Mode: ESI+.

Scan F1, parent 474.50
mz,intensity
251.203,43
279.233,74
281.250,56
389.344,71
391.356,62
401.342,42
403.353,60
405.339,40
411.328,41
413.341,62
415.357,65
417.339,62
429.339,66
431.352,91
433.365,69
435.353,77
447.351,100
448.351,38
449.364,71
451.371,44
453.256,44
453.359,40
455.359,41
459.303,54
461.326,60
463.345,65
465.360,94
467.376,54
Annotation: Reads as siloxane background ion. A better scan would help confirm this. Observed at 1263 s.

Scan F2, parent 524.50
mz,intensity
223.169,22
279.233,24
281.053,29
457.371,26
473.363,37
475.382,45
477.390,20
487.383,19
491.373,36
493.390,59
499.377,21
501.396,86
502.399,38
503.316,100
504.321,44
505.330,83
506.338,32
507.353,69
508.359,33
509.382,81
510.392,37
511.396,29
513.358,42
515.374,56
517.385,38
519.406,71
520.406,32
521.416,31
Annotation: Reads as siloxane background ion. A better scan would help confirm this. Observed at 1262 s.

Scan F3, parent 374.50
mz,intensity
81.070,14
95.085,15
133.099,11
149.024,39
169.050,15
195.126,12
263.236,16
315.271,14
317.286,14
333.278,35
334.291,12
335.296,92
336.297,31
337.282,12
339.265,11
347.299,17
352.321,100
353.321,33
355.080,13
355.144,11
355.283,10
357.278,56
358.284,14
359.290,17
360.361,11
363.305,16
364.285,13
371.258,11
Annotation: Reads as siloxane background ion. A better scan would help confirm this. Observed at 1263 s.

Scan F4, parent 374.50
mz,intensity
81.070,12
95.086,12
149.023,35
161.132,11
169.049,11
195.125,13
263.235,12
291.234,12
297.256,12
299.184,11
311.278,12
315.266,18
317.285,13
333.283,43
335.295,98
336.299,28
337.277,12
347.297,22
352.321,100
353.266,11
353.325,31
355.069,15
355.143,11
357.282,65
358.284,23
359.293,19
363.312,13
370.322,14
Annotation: Reads as siloxane background ion. A better scan would help confirm this. Observed at 1264 s.

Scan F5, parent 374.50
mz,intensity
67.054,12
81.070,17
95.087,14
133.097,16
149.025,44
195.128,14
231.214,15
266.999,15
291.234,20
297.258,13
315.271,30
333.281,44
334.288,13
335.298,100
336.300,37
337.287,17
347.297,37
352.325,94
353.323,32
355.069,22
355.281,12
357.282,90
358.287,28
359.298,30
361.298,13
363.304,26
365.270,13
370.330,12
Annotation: Reads as siloxane background ion. A better scan would help confirm this. Observed at 1264 s.

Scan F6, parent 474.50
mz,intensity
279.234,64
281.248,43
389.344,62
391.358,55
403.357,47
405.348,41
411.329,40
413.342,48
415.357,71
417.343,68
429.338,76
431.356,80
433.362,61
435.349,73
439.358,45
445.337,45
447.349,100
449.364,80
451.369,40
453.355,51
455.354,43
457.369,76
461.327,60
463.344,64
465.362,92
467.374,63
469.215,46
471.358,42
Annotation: Reads as siloxane background ion. A better scan would help confirm this. Observed at 1264 s.

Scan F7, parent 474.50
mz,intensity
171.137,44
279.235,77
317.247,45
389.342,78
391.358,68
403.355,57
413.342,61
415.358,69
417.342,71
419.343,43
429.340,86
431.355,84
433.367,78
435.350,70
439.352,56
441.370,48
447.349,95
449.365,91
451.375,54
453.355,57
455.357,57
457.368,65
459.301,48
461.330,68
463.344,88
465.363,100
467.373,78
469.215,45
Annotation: Reads as siloxane background ion. A better scan would help confirm this. Observed at 1262 s.

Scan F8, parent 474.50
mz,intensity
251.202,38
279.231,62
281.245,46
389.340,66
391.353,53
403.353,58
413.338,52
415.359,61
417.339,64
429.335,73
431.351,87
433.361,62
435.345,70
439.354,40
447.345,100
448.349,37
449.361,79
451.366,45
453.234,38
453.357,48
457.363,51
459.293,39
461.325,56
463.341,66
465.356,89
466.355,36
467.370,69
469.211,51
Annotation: Reads as siloxane background ion. A better scan would help confirm this. Observed at 1264 s.

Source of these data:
Organism: Homo sapiens
Instrument: TripleTOF 5600+
Sample: material: serum; clinical group: NASH with hepatocellular carcinoma; method: SWATH positive mode
Dataset: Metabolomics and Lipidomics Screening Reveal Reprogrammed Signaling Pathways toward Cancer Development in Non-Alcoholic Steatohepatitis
